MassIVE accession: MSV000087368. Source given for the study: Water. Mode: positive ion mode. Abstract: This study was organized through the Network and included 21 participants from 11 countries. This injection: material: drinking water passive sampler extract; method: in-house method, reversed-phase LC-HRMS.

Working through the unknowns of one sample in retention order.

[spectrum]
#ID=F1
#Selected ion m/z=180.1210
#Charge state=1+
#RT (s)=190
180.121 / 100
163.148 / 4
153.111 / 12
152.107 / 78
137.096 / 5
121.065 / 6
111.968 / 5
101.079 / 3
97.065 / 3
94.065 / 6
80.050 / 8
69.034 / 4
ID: The ion is C10H15N2O+. What was isolated is the M+1 isotope of that ion.

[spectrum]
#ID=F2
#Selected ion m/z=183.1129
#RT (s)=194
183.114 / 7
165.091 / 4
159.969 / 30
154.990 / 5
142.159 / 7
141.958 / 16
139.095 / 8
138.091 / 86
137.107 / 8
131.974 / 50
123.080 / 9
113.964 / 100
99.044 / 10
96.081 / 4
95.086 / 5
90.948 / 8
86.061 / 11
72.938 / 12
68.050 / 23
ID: Mass differences fit CH3NO to 138.091. By mass alone: 138.091 C8H12NO+, 137.107 C8H13N2+, 123.080 C8H11O+, 99.044 C5H7O2+.

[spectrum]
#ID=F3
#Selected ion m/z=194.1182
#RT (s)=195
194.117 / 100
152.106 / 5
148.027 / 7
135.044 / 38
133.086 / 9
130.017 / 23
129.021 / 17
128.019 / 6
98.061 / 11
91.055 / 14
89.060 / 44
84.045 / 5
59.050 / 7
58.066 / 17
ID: Ion C11H16NO2+, likely [M+H]+ of C11H15NO2; structure open.
Peaks:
- 194.117 C11H16NO2+ (precursor)
- 152.106 C9H14NO+ (loss of C2H2O)
- 135.044 C8H7O2+ (loss of C3H9N)
- 98.061 C5H8NO+ (loss of C6H8O)
- 91.055 C7H7+ (loss of C4H9NO2)
- 84.045 C4H6NO+ (loss of C7H10O)
- 59.050 C3H7O+ (loss of C8H9NO)
- 58.066 C3H8N+ (loss of C8H8O2)
Ranked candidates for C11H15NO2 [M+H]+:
- 0.07 CNC(C)Cc1cccc(C(=O)O)c1 (in silico)
- 0.04 1,3-Benzodioxolylbutanamine, CCC(N)Cc1ccc2c(c1)OCO2
- 0.89 none of these

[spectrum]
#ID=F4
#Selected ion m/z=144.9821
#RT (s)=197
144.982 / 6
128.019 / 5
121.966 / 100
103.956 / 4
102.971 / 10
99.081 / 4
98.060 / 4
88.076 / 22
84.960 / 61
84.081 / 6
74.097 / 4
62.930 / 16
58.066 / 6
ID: Probably not a sample metabolite as such: iron adduct ion, FeC3H7NO2+.

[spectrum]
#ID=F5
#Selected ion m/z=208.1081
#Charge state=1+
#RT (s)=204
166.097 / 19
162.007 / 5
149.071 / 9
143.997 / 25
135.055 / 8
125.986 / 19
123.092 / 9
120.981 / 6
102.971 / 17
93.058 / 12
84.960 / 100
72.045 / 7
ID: Mass differences fit C2H2O to 166.097. By mass alone: 166.097 C8H12N3O+, 123.092 C7H11N2+.

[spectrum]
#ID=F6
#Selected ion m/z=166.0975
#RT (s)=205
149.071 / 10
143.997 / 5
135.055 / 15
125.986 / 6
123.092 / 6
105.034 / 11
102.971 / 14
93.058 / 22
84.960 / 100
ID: Ion formula probably C8H12N3O+. Some main peaks are unassigned, so the spectrum may be mixed.

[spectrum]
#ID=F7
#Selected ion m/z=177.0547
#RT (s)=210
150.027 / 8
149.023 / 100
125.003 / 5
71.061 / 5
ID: The ion is C10H9O3+. This scan alone may not settle the call.
Peaks:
- 149.023 C8H5O3+ (loss of C2H4)
Ranked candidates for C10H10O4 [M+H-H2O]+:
- 0.32 Monoethyl phthalate, CCOC(=O)c1ccccc1C(=O)O
- 0.68 none of these

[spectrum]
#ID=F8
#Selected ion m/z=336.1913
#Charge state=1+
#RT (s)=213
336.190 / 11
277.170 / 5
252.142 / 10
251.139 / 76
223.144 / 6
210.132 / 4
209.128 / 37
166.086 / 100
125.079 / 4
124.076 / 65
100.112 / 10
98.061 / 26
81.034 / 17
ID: Ranked ion formulas (unconfirmed): C17H26N3O4+ (score 0.70, explains 71%). If right, neutral C17H25N3O4, [M+H]+. If C17H26N3O4+: fragment formulas: 251.139 C13H19N2O3+, 223.144 C12H19N2O2+, 209.128 C11H17N2O2+, 166.086 C9H12NO2+, 124.076 C7H10NO+, 100.112 C6H14N+, 98.061 C5H8NO+, 81.034 C5H5O+.

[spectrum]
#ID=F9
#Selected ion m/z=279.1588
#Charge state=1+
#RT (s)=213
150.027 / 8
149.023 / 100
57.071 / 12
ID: Ion C16H23O4+, likely [M+H]+ of C16H22O4; structure open. Likely class: Benzene and substituted derivatives.
Peaks:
- 149.023 C8H5O3+ (loss of C8H18O)
- 57.071 C4H9+
Ranked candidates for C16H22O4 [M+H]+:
- 0.30 Dibutyl phthalate, CCCCOC(=O)c1ccccc1C(=O)OCCCC
- 0.11 Diisobutyl phthalate, CC(C)COC(=O)c1ccccc1C(=O)OCC(C)C
- 0.59 none of these

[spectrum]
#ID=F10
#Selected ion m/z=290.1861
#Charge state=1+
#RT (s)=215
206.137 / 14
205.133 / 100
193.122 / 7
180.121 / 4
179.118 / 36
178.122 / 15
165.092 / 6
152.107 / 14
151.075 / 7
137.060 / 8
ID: Ion formula probably C16H24N3O2+.
Peaks:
- 205.133 C12H17N2O+ (loss of C4H7NO)
- 193.122 C12H17O2+ (loss of C4H7N3)
- 179.118 C10H15N2O+ (loss of C6H9NO)
- 178.122 C11H16NO+ (loss of C5H8N2O)
- 165.092 C10H13O2+ (loss of C6H11N3)
- 152.107 C9H14NO+ (loss of C7H10N2O)
- 151.075 C9H11O2+ (loss of C7H13N3)
- 137.060 C8H9O2+ (loss of C8H15N3)

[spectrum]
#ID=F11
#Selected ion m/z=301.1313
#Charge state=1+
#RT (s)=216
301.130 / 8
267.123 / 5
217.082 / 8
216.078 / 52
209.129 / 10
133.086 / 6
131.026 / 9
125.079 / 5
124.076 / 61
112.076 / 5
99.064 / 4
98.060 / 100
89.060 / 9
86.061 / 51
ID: By mass alone: 133.086 C6H13O3+, 124.076 C7H10NO+, 112.076 C6H10NO+, 98.060 C5H8NO+, 89.060 C4H9O2+.

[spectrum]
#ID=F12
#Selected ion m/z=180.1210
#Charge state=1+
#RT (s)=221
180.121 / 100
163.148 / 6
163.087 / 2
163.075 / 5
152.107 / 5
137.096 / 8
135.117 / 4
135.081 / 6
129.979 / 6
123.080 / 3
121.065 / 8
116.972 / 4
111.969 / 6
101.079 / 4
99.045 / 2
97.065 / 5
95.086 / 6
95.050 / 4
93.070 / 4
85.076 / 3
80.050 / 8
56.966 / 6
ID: By mass alone: 85.076 C4H9N2+.

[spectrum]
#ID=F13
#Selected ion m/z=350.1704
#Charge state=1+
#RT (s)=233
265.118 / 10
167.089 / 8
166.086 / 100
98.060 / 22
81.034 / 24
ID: Ranked ion formulas (unconfirmed): C17H24N3O5+ (score 0.52, explains 73%). If right, neutral C17H23N3O5, [M+H]+. If C17H24N3O5+: assigned ions: 265.118 C13H17N2O4+, 166.086 C9H12NO2+, 98.060 C5H8NO+, 81.034 C5H5O+.

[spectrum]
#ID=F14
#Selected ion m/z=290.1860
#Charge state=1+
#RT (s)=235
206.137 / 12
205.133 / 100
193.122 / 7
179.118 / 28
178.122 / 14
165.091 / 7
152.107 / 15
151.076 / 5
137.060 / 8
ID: Ion formula probably C16H24N3O2+.
Peaks:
- 205.133 C12H17N2O+ (loss of C4H7NO)
- 193.122 C12H17O2+ (loss of C4H7N3)
- 179.118 C10H15N2O+ (loss of C6H9NO)
- 178.122 C11H16NO+ (loss of C5H8N2O)
- 165.091 C10H13O2+ (loss of C6H11N3)
- 152.107 C9H14NO+ (loss of C7H10N2O)
- 151.076 C9H11O2+ (loss of C7H13N3)
- 137.060 C8H9O2+ (loss of C8H15N3)

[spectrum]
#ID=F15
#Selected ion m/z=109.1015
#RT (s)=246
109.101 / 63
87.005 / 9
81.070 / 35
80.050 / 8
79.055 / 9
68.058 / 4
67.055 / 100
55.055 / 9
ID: Mass differences fit C2H4 to 81.070, C3H6 to 67.055.

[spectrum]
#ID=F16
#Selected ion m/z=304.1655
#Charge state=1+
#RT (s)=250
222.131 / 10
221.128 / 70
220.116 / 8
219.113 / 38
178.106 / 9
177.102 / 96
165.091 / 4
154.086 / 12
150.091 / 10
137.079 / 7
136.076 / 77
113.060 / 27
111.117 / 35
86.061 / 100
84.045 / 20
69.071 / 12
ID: Ion formula probably C16H22N3O3+.
Peaks:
- 221.128 C12H17N2O2+ (loss of C4H5NO)
- 219.113 C12H15N2O2+ (loss of C4H7NO)
- 177.102 C10H13N2O+ (loss of C6H9NO2)
- 165.091 C10H13O2+ (loss of C6H9N3O)
- 154.086 C8H12NO2+ (loss of C8H10N2O)
- 150.091 C9H12NO+ (loss of C7H10N2O2)
- 136.076 C8H10NO+ (loss of C8H12N2O2)
- 113.060 C6H9O2+ (loss of C10H13N3O)
- 111.117 C8H15+ (loss of C8H7N3O3)
- 86.061 C4H8NO+
- 84.045 C4H6NO+
- 69.071 C5H9+

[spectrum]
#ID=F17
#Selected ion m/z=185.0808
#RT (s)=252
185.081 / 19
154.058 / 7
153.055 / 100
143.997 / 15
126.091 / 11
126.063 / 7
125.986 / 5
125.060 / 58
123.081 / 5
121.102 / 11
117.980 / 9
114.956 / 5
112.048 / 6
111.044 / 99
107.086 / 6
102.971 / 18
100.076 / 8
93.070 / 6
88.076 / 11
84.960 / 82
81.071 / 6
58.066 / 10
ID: Ion C9H13O4+, likely [M+H]+ of C9H12O4; structure open. This scan alone may not settle the call.
Peaks:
- 185.081 C9H13O4+ (precursor)
- 153.055 C8H9O3+ (loss of CH4O)
- 125.060 C7H9O2+ (loss of C2H4O2)
- 123.081 C8H11O+ (loss of CH2O3)
- 111.044 C6H7O2+ (loss of C3H6O2)
- 107.086 C8H11+ (loss of CH2O4)
- 93.070 C7H9+ (loss of C2H4O4)
- 81.071 C6H9+ (loss of C3H4O4)

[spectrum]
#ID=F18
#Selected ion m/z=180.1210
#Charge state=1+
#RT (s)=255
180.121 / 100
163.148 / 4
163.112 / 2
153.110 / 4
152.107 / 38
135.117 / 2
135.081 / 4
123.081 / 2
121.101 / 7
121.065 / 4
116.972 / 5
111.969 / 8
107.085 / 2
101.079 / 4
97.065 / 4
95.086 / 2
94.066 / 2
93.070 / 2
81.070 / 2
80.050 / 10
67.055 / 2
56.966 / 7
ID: The ion is C10H15N2O+. What was isolated is the M+1 isotope of that ion.

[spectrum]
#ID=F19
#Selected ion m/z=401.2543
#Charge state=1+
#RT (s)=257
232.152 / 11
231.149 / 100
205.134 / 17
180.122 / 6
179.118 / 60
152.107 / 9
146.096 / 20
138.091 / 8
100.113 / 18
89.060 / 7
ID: Ranked ion formulas (unconfirmed): C22H33N4O3+ (score 0.49, explains 80%). By mass alone: 152.107 C9H14NO+, 146.096 C10H12N+, 138.091 C8H12NO+, 100.113 C6H14N+, 89.060 C4H9O2+.

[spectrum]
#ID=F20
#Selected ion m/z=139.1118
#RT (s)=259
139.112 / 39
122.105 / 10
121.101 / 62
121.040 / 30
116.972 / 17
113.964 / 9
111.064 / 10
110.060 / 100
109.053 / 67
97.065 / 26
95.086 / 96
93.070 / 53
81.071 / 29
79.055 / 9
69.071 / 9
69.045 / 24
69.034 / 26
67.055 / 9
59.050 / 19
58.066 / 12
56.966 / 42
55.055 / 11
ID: Ion C9H15O+, likely [M+H]+ of C9H14O; structure open.
Peaks:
- 139.112 C9H15O+ (precursor)
- 121.101 C9H13+ (loss of H2O)
- 97.065 C6H9O+ (loss of C3H6)
- 95.086 C7H11+ (loss of C2H4O)
- 93.070 C7H9+ (loss of C2H6O)
- 81.071 C6H9+ (loss of C3H6O)
- 79.055 C6H7+ (loss of C3H8O)
- 69.071 C5H9+ (loss of C4H6O)
- 69.034 C4H5O+ (loss of C5H10)
- 67.055 C5H7+ (loss of C4H8O)
- 59.050 C3H7O+ (loss of C6H8)
- 55.055 C4H7+ (loss of C5H8O)

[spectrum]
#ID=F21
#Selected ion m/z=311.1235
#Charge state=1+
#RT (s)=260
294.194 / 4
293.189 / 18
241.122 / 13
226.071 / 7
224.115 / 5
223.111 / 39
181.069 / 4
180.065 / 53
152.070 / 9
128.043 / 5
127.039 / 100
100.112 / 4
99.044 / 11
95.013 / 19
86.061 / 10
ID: Ion formula probably C14H19N2O6+.
Peaks:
- 226.071 C10H12NO5+ (loss of C4H7NO)
- 180.065 C9H10NO3+ (loss of C5H9NO3)
- 152.070 C8H10NO2+ (loss of C6H9NO4)
- 127.039 C6H7O3+ (loss of C8H12N2O3)
- 100.112 C6H14N+
- 99.044 C5H7O2+
- 95.013 C5H3O2+
- 86.061 C4H8NO+

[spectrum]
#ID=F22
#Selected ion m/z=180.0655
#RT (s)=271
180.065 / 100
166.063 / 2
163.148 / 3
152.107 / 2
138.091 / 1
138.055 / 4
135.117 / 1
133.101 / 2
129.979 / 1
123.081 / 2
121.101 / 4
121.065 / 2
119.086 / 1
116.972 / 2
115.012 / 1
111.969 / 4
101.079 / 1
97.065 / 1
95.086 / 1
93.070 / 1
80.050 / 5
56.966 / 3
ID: Mass differences fit C2H2O to 138.055. By mass alone: 138.055 C7H8NO2+, 121.065 C8H9O+.
